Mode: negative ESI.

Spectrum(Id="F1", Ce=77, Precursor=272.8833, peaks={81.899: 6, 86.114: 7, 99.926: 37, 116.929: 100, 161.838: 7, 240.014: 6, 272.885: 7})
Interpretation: Reads as inorganic or metal-containing ion. Confidence 0.65. Retention 13.9 min.

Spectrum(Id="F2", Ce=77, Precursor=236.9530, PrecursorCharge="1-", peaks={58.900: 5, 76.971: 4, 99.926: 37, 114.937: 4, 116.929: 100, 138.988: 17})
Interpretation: Reads as inorganic or metal-containing ion. Confidence 0.80. Retention 13.9 min.

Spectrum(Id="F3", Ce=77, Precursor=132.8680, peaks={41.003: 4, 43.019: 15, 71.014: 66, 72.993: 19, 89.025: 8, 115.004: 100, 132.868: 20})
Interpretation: No confident match or formula. The spectrum may be mixed. Retention 13.9 min.

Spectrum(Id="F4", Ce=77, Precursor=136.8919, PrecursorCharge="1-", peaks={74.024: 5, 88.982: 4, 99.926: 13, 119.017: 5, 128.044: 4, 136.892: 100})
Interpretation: Reads as inorganic or metal-containing ion. A better scan would help confirm this. Confidence 0.78. The spectrum may be mixed. Retention 13.9 min.

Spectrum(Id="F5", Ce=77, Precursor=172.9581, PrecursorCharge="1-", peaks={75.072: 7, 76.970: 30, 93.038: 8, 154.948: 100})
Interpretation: Composition C2H5O5S2-; not identified further. A better scan would help confirm this. Confidence 0.92. Retention 13.9 min.
Assigned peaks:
154.948 = C2H3O4S2- loss of H2O
76.970 = CHO2S- loss of CH4O3S

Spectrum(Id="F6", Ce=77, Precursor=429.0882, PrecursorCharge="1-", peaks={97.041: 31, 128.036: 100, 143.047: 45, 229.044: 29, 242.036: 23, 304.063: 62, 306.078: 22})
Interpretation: Formula candidates: C19H17N4O6S- (100% of fragment height). Retention 13.9 min.

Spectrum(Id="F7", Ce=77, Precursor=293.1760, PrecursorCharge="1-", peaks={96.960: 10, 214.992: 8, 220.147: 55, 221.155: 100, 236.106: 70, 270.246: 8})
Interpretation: Formula candidates: C17H25O4- (74% of fragment height). Retention 13.9 min.

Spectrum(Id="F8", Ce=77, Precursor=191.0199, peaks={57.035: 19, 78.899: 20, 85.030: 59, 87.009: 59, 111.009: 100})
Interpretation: [M-H]- of C6H8O7; probably Citric acid, O=C(O)CC(O)(CC(=O)O)C(=O)O or a near isomer. Confidence 0.90. Retention 13.9 min.
Assigned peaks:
111.009 = C5H3O3- loss of CH4O4
87.009 = C3H3O3-
85.030 = C4H5O2-
57.035 = C3H5O-
Possible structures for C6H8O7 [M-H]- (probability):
48% Citric acid, O=C(O)CC(O)(CC(=O)O)C(=O)O
6% 2-(dioxiran-3-ylmethyl)-2-hydroxybutanedioic acid, O=C(O)CC(O)(CC1OO1)C(=O)O
4% Glucaro-1,4-lactone, O=C1OC(C(O)C(=O)O)C(O)C1O
42% none of these

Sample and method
Sample origin: Escherichia coli
Instrument: Thermo Orbitrap Exploris 240
Preparation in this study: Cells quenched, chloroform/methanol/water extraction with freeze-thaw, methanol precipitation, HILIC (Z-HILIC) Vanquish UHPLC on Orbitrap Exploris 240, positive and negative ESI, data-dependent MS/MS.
Time: 2 h
Strain: clinical isolate
Material: bacterial cell pellet
Treatment: untreated growth control
Sample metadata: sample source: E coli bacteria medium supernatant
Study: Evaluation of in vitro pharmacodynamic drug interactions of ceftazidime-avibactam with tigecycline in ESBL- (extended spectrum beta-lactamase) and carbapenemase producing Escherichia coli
